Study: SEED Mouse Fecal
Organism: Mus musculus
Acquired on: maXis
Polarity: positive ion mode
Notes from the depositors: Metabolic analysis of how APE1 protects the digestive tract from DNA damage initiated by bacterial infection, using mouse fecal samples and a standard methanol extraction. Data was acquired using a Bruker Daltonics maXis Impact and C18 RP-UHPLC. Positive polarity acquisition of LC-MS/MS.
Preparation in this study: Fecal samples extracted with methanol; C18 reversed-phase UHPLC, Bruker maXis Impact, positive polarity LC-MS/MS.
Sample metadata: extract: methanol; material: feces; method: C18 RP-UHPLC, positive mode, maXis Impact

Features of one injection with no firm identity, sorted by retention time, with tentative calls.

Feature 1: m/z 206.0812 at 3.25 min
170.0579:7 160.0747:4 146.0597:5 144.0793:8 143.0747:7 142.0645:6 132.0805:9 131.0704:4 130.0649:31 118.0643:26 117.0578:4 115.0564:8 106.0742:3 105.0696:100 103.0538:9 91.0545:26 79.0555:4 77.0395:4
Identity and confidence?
[M+H]+ of C11H11NO3; best candidate, uncertain: Indolelactic acid, O=C(O)C(O)Cc1c[nH]c2ccccc12. Likely class: Indoles and derivatives.
Candidates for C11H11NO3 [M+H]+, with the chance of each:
  69% Indolelactic acid, O=C(O)C(O)Cc1c[nH]c2ccccc12
  31% other

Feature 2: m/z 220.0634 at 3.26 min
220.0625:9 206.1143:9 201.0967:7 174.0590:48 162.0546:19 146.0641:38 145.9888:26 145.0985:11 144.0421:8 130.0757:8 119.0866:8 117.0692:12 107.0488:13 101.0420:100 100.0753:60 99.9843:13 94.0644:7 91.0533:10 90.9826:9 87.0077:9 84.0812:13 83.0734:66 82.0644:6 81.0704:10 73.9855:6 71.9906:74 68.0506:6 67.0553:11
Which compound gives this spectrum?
Main product ions: 101.0420 C5H9S+, 100.0753 C5H10NO+, 71.9906 C2H2NS+. C8H14NO4S+; most likely C8H13NO4S as [M+H]+. No structure assigned.

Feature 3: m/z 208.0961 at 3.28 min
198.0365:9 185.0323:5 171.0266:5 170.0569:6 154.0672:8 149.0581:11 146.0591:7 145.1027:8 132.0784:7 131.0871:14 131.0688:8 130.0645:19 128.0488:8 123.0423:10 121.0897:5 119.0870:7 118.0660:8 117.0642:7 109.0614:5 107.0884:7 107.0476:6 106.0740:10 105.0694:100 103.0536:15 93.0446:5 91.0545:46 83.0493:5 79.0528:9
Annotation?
Tentative composition C11H14NO3+. The call may need more than this one scan.
Candidates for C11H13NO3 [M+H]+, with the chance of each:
  16% 3-acetamido-3-phenylpropanoic acid, CC(=O)NC(CC(=O)O)c1ccccc1
  84% other

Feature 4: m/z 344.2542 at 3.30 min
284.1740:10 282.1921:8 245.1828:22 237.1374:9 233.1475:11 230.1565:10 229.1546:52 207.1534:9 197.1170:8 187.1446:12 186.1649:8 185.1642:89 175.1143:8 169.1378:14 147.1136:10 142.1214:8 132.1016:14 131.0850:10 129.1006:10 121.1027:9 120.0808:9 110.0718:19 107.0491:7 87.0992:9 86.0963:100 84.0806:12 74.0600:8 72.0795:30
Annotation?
C17H34N3O4+; most likely C17H33N3O4 as [M+H]+. No structure assigned. A better scan would help confirm this.
Candidates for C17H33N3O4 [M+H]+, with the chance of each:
  5% Val-Ile-Leu, CCC(C)C(NC(=O)C(N)C(C)C)C(=O)NC(CC(C)C)C(=O)O
  4% Leu-Val-Leu, CC(C)CC(N)C(=O)NC(C(=O)NC(CC(C)C)C(=O)O)C(C)C
  3% Leu-Val-Ile, CCC(C)C(NC(=O)C(NC(=O)C(N)CC(C)C)C(C)C)C(=O)O
  88% other

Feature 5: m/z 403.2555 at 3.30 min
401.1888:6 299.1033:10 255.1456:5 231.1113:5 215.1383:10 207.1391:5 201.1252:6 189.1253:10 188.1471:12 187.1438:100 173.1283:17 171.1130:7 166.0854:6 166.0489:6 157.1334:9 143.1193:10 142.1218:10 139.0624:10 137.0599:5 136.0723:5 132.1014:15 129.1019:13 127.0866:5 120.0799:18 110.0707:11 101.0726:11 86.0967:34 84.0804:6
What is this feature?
Fragments: 187.1438 C9H19N2O2+, 173.1283 C8H17N2O2+, 132.1014 C6H14NO2+, 129.1019 C6H13N2O+, 120.0799 C8H10N+, 86.0967 C5H12N+. Tentative composition C18H35N4O6+.

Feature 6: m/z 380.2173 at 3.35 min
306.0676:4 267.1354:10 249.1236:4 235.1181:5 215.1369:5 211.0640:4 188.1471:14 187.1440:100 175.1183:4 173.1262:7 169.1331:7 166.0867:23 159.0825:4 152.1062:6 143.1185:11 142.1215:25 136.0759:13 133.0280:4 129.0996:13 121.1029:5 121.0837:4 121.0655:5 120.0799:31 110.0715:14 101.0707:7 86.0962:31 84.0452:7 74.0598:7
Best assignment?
Fragment formulas: 187.1440 C9H19N2O2+, 120.0799 C8H10N+, 86.0962 C5H12N+. Tentatively Thr-Ile-Phe, CCC(C)C(NC(=O)C(N)C(C)O)C(=O)NC(Cc1ccccc1)C(=O)O or a related isomer (C19H29N3O5, [M+H]+). Likely class: Polypeptides.
Candidates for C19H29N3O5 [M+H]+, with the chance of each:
  8% Thr-Ile-Phe, CCC(C)C(NC(=O)C(N)C(C)O)C(=O)NC(Cc1ccccc1)C(=O)O
  5% Ile-Thr-Phe, CCC(C)C(N)C(=O)NC(C(=O)NC(Cc1ccccc1)C(=O)O)C(C)O
  4% Leu-Thr-Phe, CC(C)CC(N)C(=O)NC(C(=O)NC(Cc1ccccc1)C(=O)O)C(C)O
  4% Thr-Leu-Phe, CC(C)CC(NC(=O)C(N)C(C)O)C(=O)NC(Cc1ccccc1)C(=O)O
  79% other

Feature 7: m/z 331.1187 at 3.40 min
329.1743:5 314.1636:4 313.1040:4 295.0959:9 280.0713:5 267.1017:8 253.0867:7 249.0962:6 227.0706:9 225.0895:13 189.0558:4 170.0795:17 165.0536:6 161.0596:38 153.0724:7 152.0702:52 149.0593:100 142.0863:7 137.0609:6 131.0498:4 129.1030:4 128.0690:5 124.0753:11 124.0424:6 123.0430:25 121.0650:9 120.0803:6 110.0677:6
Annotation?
Tentative composition C18H19O6+. A better scan would help confirm this.

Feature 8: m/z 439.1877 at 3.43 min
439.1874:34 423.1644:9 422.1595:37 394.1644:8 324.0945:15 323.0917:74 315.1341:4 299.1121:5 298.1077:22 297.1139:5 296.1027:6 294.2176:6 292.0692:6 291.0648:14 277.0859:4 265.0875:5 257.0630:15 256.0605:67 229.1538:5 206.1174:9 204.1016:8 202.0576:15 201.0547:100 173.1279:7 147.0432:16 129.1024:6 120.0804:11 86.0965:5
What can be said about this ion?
Neutral losses: NH3 to 422.1595. Main product ions: 323.0917 C19H15O5+, 201.0547 C12H9O3+. C24H27N2O6+; most likely C24H26N2O6 as [M+H]+. No structure assigned.

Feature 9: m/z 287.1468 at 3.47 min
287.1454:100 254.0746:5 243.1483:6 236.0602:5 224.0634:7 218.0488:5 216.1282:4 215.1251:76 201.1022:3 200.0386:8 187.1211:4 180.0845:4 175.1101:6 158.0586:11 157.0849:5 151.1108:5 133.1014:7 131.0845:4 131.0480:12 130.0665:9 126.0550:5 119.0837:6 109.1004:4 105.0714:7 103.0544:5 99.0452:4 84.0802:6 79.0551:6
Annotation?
Tentative composition C12H24NaO6+. A better scan would help confirm this.

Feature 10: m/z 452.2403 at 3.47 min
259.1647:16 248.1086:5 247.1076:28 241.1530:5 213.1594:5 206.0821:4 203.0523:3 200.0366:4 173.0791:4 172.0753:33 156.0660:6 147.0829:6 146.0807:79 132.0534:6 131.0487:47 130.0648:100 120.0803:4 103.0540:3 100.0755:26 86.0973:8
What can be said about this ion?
C22H34N3O7+; most likely C22H33N3O7 as [M+H]+. No structure assigned. Likely class: Carboxylic acids and derivatives. A better scan would help confirm this.

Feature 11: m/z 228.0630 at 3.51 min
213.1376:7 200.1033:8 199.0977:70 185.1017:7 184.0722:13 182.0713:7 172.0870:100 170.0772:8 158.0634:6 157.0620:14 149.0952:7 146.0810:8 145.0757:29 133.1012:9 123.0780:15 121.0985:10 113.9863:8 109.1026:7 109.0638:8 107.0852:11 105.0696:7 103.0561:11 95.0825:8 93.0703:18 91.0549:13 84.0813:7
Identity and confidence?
Neutral losses: CO2 to 184.0722. Tentative composition C11H11NNaO3+. This ion alone may not settle the call. Some main peaks are unassigned, so the spectrum may be mixed.

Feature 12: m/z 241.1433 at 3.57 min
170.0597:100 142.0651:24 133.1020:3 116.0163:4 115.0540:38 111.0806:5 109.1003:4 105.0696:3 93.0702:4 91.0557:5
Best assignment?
Tentative composition C13H21O4+. The call may need more than this one scan. Some main peaks are unassigned, so the spectrum may be mixed.

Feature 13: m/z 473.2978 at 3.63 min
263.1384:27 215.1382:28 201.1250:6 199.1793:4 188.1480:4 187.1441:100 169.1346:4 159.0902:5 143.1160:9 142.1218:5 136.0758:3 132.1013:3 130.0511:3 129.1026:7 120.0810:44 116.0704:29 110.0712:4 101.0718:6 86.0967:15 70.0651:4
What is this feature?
C22H41N4O7+; most likely C22H40N4O7 as [M+H]+. No structure assigned. A better scan would help confirm this.

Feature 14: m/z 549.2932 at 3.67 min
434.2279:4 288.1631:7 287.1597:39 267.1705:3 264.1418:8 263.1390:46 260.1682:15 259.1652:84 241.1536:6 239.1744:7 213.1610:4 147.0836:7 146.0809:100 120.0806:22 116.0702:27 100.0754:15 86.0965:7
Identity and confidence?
Main product ions: 287.1597 C13H23N2O5+, 263.1390 C14H19N2O3+, 259.1652 C12H23N2O4+, 146.0809 C6H12NO3+. Tentative composition C27H41N4O8+.

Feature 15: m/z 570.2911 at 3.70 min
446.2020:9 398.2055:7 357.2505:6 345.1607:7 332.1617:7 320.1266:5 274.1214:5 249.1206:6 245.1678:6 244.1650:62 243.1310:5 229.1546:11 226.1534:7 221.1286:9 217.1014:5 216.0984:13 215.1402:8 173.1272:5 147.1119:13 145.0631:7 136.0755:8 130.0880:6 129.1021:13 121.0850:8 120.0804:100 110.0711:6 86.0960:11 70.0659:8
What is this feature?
Tentative composition C29H40N5O7+. The call may need more than this one scan.

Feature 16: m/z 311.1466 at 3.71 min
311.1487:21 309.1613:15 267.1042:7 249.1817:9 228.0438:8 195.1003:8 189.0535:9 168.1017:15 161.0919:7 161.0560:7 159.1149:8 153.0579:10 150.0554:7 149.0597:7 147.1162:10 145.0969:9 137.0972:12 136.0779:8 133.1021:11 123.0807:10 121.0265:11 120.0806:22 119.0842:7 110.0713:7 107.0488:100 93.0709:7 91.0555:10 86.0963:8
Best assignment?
By mass alone: 137.0972 C9H13O+, 133.1021 C10H13+, 120.0806 C8H10N+, 93.0709 C7H9+, 86.0963 C5H12N+. Commonly read as 120.0806 (phenylalanine immonium), though other structures fit. No confident formula. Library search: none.

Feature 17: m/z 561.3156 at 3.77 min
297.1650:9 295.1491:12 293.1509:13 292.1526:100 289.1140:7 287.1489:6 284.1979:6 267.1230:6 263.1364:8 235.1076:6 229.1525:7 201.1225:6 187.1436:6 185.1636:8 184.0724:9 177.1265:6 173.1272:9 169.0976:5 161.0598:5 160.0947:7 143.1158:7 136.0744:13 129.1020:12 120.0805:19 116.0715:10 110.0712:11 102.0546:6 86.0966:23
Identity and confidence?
C28H46N2NaO8+; most likely C14H23NO4 as [2M+Na]+. No structure assigned. Likely class: Carboxylic acids and derivatives. This ion alone may not settle the call.

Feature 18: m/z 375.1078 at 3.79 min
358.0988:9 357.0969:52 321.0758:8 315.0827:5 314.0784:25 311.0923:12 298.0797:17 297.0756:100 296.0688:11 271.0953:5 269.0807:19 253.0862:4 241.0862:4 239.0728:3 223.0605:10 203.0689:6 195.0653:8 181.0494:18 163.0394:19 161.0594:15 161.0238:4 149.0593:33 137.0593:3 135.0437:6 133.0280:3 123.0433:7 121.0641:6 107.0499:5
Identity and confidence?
Neutral losses: H2O to 357.0969, CH2O2 + H2O to 311.0923. Fragment formulas: 357.0969 C19H17O7+, 297.0756 C17H13O5+. C19H19O8+; most likely C19H18O8 as [M+H]+. No structure assigned.

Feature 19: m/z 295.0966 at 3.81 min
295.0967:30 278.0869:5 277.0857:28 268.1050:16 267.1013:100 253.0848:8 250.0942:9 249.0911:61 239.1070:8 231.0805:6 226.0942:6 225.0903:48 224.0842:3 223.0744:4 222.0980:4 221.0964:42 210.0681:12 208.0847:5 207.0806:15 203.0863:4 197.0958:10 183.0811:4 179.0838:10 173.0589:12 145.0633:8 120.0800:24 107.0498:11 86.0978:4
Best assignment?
Neutral losses: H2O to 277.0857, CO to 267.1013, CH2O2 to 249.0911, C2H2O3 to 221.0964. Tentative formulas, best first: C18H15O4+, score 0.79; C10H19N2O6S+, score 0.21. If C18H15O4+: assigned ions: 277.0857 C18H13O3+, 267.1013 C17H15O3+, 249.0911 C17H13O2+, 225.0903 C15H13O2+, 221.0964 C16H13O+, 207.0806 C15H11O+. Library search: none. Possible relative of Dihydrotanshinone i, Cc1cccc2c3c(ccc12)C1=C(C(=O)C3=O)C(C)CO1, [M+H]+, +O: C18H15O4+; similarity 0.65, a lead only.
